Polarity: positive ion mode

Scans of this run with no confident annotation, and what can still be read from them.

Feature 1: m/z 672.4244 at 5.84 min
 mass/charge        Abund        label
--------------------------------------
    135.1169            3
    147.1179            5    C11H15+
    149.1317            3
    152.0715            3
    161.1323            6    C12H17+
    188.0928            3
    220.0371          100 C7H11NO5P+
    221.0391            5
    250.0476            4 C8H13NO6P+
    268.0583           42 C8H15NO7P+
    269.0613            4
    286.0687           30 C8H17NO8P+
    287.0716            3
    304.0790           25 C8H19NO9P+
    305.0828            3
    357.2776            3
    369.3515           15    C27H45+
    370.3537            5
ID: Ion formula probably C35H63NO9P+. Estimated probability 0.66.

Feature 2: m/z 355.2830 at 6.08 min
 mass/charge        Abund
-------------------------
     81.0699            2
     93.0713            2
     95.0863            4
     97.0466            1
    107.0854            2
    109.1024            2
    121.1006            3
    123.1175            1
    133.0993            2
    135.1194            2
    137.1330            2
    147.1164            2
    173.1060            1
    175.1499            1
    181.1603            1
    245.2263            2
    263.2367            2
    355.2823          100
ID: By mass alone: 137.1330 C10H17+, 123.1175 C9H15+, 107.0854 C8H11+, 95.0863 C7H11+, 81.0699 C6H9+. No formula scored well. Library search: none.

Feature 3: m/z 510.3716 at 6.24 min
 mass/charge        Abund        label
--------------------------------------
     95.0821            5
    109.1029            5
    119.0851            7     C9H11+
    133.1057            6
    135.1180            6    C10H15+
    137.0598            5
    142.0267          100  C2H9NO4P+
    143.0287            4
    147.1176            7    C11H15+
    149.1353           12
    161.1333            6    C12H17+
    173.1325            4
    175.1487            6    C13H19+
    201.1631            5
    283.2674            4
    357.2731            7
    369.3465            4
    370.3547            5
ID: Ion formula probably C29H53NO4P+. Likely class: Steroids and steroid derivatives. This scan alone may not settle the call. Estimated probability 0.72.
Ranked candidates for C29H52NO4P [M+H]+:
- CC(C)CCCC(C)C1CCC2C3CC=C4CC(OP(=O)(O)OCCN)CCC4(C)C3CCC12C, p=0.14
- other, p=0.86

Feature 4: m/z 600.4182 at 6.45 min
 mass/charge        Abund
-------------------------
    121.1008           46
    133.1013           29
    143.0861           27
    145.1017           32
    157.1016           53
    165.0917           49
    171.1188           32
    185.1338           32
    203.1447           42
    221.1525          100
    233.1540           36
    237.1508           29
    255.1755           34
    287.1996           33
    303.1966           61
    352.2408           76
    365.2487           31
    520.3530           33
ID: By mass alone: 157.1016 C12H13+, 145.1017 C11H13+, 143.0861 C11H11+, 133.1013 C10H13+. No formula scored well. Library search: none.

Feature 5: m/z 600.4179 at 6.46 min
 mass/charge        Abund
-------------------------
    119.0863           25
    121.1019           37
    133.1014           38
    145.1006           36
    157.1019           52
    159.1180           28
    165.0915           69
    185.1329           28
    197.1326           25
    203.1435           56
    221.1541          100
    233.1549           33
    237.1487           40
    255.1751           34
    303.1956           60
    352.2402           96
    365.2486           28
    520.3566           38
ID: By mass alone: 159.1180 C12H15+, 157.1019 C12H13+, 133.1014 C10H13+, 121.1019 C9H13+, 119.0863 C9H11+. No formula scored well. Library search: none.

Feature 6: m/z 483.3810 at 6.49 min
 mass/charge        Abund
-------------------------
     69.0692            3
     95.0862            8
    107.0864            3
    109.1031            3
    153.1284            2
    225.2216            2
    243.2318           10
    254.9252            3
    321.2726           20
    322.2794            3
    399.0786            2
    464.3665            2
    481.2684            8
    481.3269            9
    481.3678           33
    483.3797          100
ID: By mass alone: 153.1284 C10H17O+, 107.0864 C8H11+, 95.0862 C7H11+. No formula scored well. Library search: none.

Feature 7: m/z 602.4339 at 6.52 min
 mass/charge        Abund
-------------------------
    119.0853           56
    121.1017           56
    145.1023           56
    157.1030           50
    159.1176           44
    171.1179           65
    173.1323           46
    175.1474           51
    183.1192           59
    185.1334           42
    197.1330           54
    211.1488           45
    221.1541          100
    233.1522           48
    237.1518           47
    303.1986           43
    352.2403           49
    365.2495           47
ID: By mass alone: 171.1179 C13H15+, 159.1176 C12H15+, 145.1023 C11H13+, 121.1017 C9H13+, 119.0853 C9H11+. No formula scored well. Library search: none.

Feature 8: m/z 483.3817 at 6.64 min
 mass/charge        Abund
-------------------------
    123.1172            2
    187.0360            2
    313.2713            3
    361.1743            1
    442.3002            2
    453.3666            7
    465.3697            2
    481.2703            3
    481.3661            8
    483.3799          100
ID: Ion formula probably C30H52NaO3+. This scan alone may not settle the call.

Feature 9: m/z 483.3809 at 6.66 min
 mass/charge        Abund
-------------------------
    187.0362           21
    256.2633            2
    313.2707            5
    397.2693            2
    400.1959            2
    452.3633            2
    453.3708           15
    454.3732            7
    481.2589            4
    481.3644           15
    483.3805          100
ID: Ion formula probably C30H52NaO3+. This scan alone may not settle the call.

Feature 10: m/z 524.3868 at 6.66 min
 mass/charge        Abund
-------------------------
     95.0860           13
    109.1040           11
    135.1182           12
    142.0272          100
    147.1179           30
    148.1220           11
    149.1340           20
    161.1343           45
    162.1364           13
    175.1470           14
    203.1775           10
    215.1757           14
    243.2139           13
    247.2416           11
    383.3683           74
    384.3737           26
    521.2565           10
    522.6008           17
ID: Losses from the precursor: C2H8NO4P to 383.3683. By mass alone: 147.1179 C11H15+, 95.0860 C7H11+. No formula scored well. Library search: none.

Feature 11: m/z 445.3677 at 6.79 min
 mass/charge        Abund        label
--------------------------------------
     95.0878            7
    125.0596            6    C7H9O2+
    149.0963           46   C10H13O+
    151.0753           10   C9H11O2+
    163.1172            7
    165.0544            6    C9H9O3+
    165.0914          100  C10H13O2+
    166.0928           12
    167.1001            6
    175.1115            9   C12H15O+
    177.0910           13  C11H13O2+
    191.1048           16
    203.1058           11
    205.1224           29  C13H17O2+
    217.1243            6
    289.2148            7
    427.3541            7
    443.3163            6
ID: Ion C29H49O3+, likely [M+H]+ of C29H48O3; structure open. This scan alone may not settle the call. Estimated probability 0.70.

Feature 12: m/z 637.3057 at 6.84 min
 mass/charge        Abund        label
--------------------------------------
    147.1176            9    C11H15+
    239.0471            6 C11H12O4P+
    260.9931            2
    295.1123            3
    337.0239           44 C11H15O8P2+
    338.0283            4
    393.0876           43 C15H23O8P2+
    394.0895            7
    469.1178           10 C21H27O8P2+
    470.1222            3
    525.1805           45 C25H35O8P2+
    526.1843           12
    581.2424          100 C29H43O8P2+
    582.2462           34
    583.2473            6
    637.3051           28 C33H51O8P2+ (precursor)
ID: Ion formula probably C33H51O8P2+. Estimated probability 0.58.
Ranked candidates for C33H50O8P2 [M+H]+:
- CC(C)(C)c1ccc(OP2(=O)OCC3(CO2)COP(=O)(Oc2ccc(C(C)(C)C)cc2C(C)(C)C)OC3)c(C(C)(C)C)c1, p=0.47
- other, p=0.53

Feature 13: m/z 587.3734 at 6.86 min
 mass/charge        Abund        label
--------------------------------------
    119.0860           19     C9H11+
    121.1014           19     C9H13+
    133.1011           18    C10H13+
    135.1164           19    C10H15+
    145.1014           33    C11H13+
    157.1019           26    C12H13+
    159.1184           19    C12H15+
    161.1330           19    C12H17+
    171.1169           21    C13H15+
    173.1324           30    C13H17+
    175.1494           29    C13H19+
    185.0973           37   C13H13O+
    201.1655           18    C15H21+
    231.1024           22  C14H15O3+
    237.1631           18
    357.2807          100  C24H37O2+
    358.2815           30
    558.0168           30
ID: Ion formula probably C38H51O5+. This ion alone may not settle the call. Estimated probability 0.82.

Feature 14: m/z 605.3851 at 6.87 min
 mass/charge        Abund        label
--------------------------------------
    135.1174            7    C10H15+
    147.1169            5    C11H15+
    149.1326            5    C11H17+
    161.1330            5    C12H17+
    175.1493            6    C13H19+
    185.0963            9   C13H13O+
    195.1384            6  C12H19O2+
    201.1637            4    C15H21+
    215.1802            7    C16H23+
    221.1535            6  C14H21O2+
    247.1697            7  C16H23O2+
    261.1856            7  C17H25O2+
    275.2007            6  C18H27O2+
    321.2580            5    C24H33+
    339.2694           11   C24H35O+
    357.2789          100  C24H37O2+
    358.2823           29
    359.2870            4
ID: Ion C38H53O6+, likely [M+H]+ of C38H52O6; structure open. Estimated probability 0.86.
Ranked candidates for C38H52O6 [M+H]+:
- COc1ccc2cc(C(C)C(=O)OC3CCC4(C)C(CCC5C4CC(O)C4(C)C(C(C)CCC(=O)O)CCC54)C3)ccc2c1 (in silico), p=0.17
- other, p=0.83

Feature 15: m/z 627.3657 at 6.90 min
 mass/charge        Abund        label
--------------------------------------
    253.0840           32 C14H14NaO3+
    254.0852            5
    283.2644            5  C18H35O2+
    397.2711          100 C24H38NaO3+
    398.2760           23
    399.2762            4
    542.0115            4
    624.0327           28
    625.0351            7
    627.3644           81 C38H52NaO6+ (precursor)
ID: Ion formula probably C38H52NaO6+. Estimated probability 0.53.

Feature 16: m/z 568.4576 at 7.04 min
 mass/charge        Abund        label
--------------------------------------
     84.0813            3
    102.0926            7   C5H12NO+
    107.0861            3
    123.1175           16     C9H15+
    142.9373           22
    195.1384            3
    311.2944           29  C20H39O2+
    312.2982           10
    317.2531            5
    368.3539          100 C23H46NO2+
    369.3555           24
    370.3624            6
    394.3666            6
    415.2205            5
    527.2709            4
    551.5278            5
    565.4124            4
    568.4596           30 C33H62NO6+ (precursor)
ID: Ion formula probably C33H62NO6+. This scan alone may not settle the call. Estimated probability 0.75.

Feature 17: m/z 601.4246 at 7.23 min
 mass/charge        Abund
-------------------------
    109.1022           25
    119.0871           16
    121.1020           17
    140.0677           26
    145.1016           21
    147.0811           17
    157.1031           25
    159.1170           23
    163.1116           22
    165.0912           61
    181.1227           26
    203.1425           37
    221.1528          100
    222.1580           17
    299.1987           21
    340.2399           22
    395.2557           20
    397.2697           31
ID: Ion formula probably C40H57O4+. This scan alone may not settle the call.

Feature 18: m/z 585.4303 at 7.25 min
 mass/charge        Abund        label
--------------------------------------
    109.1019          100     C8H13+
    119.0862           27     C9H11+
    121.1019           12     C9H13+
    125.0962           13    C8H13O+
    133.1019           26    C10H13+
    143.0857           11    C11H11+
    145.1018           34    C11H13+
    157.1013           25    C12H13+
    159.1170           24    C12H15+
    171.1176           15    C13H15+
    173.1326           15    C13H17+
    175.1483           18    C13H19+
    183.1174           12    C14H15+
    197.1332           19    C15H17+
    209.1333           18    C16H17+
    211.1485           12    C16H19+
    221.1542           26  C14H21O2+
    223.1496           12    C17H19+
ID: Ion C40H57O3+, likely [M+H]+ of C40H56O3; structure open. Likely class: Prenol lipids. Estimated probability 0.82.
Ranked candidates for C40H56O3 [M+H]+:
- Antheraxanthin, CC(C=CC=C(C)C=CC1=C(C)CC(O)CC1(C)C)=CC=CC=C(C)C=CC=C(C)C=CC12OC1(C)CC(O)CC2(C)C, p=0.24
- capsanthin, CC(C=CC=C(C)C=CC(=O)C1(C)CC(O)CC1(C)C)=CC=CC=C(C)C=CC=C(C)C=CC1=C(C)CC(O)CC1(C)C, p=0.21
- CC(=O)CCCC(C)(C)C(=O)C=CC(C)=CC=CC(C)=CC=CC=C(C)C=CC=C(C)C=CC12OC1(C)CCCC2(C)C, p=0.04
- other, p=0.51

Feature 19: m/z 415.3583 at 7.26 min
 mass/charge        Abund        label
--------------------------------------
     95.0863            2
    123.0810            5    C8H11O+
    147.1172            5    C11H15+
    151.0760          100   C9H11O2+
    152.0793           11
    159.1185            2
    161.1316            3
    163.1125            2
    165.0918            2
    177.0914            8  C11H13O2+
    191.1070           20  C12H15O2+
    205.1229            5  C13H17O2+
    255.2103           10
    273.2227           12   C19H29O+
ID: Ion formula probably C28H47O2+. Likely class: Prenol lipids. Estimated probability 0.87.
Ranked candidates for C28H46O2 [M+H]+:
- CC(C)=CCCC(C)CCCC(C)CCCC1(C)CCc2cc(O)c(C)c(C)c2O1, p=0.28
- CC(C)=CCCC(C)CCCC(C)CCCC1(C)CCc2c(C)c(O)cc(C)c2O1, p=0.13
- other, p=0.59

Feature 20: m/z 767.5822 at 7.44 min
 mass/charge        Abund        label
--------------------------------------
    189.1637            3
    193.1218            2
    195.1367            2
    221.1528            4
    243.2119            3
    244.2132            3
    261.1841            3
    275.2018            3
    311.2786            4
    321.2564            4
    339.2686           11   C24H35O+
    355.2655            7  C24H35O2+
    357.2799          100  C24H37O2+
    358.2823           24
    359.2884            4
    713.5511            4
    714.5526            2
    764.5325            2
ID: Tentatively CC(CCC(=O)OC1CCC2(C)C(CCC3C2CC(O)C2(C)C(C(C)CCC(=O)O)CCC32)C1)C1CCC2C3CCC4CC(O)CCC4(C)C3CC(O)C12C or a related isomer (C48H78O7, [M+H]+). Likely class: Steroids and steroid derivatives. Estimated probability 0.52.
Ranked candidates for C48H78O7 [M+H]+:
- CC(CCC(=O)OC1CCC2(C)C(C1)CC(O)C1C2CCC2(C)C(C(C)CCC(=O)O)CCC12)C1CCC2C3C(O)CC4CC(O)CCC4(C)C3CCC12C, p=0.12
- CC(CCC(=O)OC1CCC2(C)C(CCC3C2CC(O)C2(C)C(C(C)CCC(=O)O)CCC32)C1)C1CCC2C3CCC4CC(O)CCC4(C)C3CC(O)C12C, p=0.08
- CC(CCC(=O)O)C1CCC2C3C(O)CC4CC(OC(=O)CCC(C)C5CCC6C7CCC8CC(O)CCC8(C)C7CC(O)C56C)CCC4(C)C3CCC12C, p=0.03
- CC(CCC(=O)OC1CCC2(C)C(C1)CC(O)C1C2CCC2(C)C(C(C)CCC(=O)O)CCC12)C1CCC2C3CC(O)C4CC(O)CCC4(C)C3CCC12C, p=0.03
- CC(CCC(=O)OC1CC2CC(O)CCC2(C)C2CCC3(C)C(C(C)CCC(=O)O)CCC3C12)C1CCC2C3C(O)CC4CC(O)CCC4(C)C3CCC12C, p=0.03
- other, p=0.71

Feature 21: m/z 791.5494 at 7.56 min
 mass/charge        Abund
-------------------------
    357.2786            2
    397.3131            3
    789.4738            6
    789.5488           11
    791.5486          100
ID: Ion formula C40H80NaO13+; adduct and structure open. This ion alone may not settle the call.

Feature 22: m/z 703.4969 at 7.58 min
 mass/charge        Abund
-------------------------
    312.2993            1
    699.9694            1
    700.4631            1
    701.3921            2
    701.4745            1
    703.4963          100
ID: Ion formula probably C36H72NaO11+. This ion alone may not settle the call.

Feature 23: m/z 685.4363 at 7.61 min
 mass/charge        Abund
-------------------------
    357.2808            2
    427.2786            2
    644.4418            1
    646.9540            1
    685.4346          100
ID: Ion formula C42H63NaO4P+; adduct and structure open. This ion alone may not settle the call.

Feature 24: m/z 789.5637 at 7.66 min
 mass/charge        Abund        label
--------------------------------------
    397.2718            3 C24H38NaO3+
    398.2740            1
    405.2993            1 C23H42NaO4+
    415.2834            4 C24H40NaO4+
    416.2868            1
    787.5486            1
    789.5635          100 C48H78NaO7+ (precursor)
ID: [M+Na]+ of C48H78O7; probably CC(CCC(=O)O)C1CCC2C3C(O)CC4CC(OC(=O)CCC(C)C5CCC6C7CCC8CC(O)CCC8(C)C7CC(O)C56C)CCC4(C)C3CCC12C or a near isomer. Likely class: Steroids and steroid derivatives. This scan alone may not settle the call. Estimated probability 0.77.
Ranked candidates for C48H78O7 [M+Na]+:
- CC(CCC(=O)O)C1CCC2C3C(O)CC4CC(OC(=O)CCC(C)C5CCC6C7CCC8CC(O)CCC8(C)C7CC(O)C56C)CCC4(C)C3CCC12C, p=0.13
- CC(CCC(=O)OC1CCC2(C)C(CCC3C2CC(O)C2(C)C(C(C)CCC(=O)O)CCC32)C1)C1CCC2C3CCC4CC(O)CCC4(C)C3CC(O)C12C, p=0.07
- CC(CCC(=O)OC1CCC2(C)C(C1)CC(O)C1C2CCC2(C)C(C(C)CCC(=O)O)CCC12)C1CCC2C3C(O)CC4CC(O)CCC4(C)C3CCC12C, p=0.05
- CC(CCC(=O)OC1CC2CC(O)CCC2(C)C2CCC3(C)C(C(C)CCC(=O)O)CCC3C12)C1CCC2C3C(O)CC4CC(O)CCC4(C)C3CCC12C, p=0.03
- other, p=0.72

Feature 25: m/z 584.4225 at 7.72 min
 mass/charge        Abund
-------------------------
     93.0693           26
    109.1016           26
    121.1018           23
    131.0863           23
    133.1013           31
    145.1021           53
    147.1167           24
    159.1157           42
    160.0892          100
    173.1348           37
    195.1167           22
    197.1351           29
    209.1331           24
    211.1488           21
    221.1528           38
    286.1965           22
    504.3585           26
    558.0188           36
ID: By mass alone: 147.1167 C11H15+, 145.1021 C11H13+, 133.1013 C10H13+, 131.0863 C10H11+, 121.1018 C9H13+, 109.1016 C8H13+. No formula scored well. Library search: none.
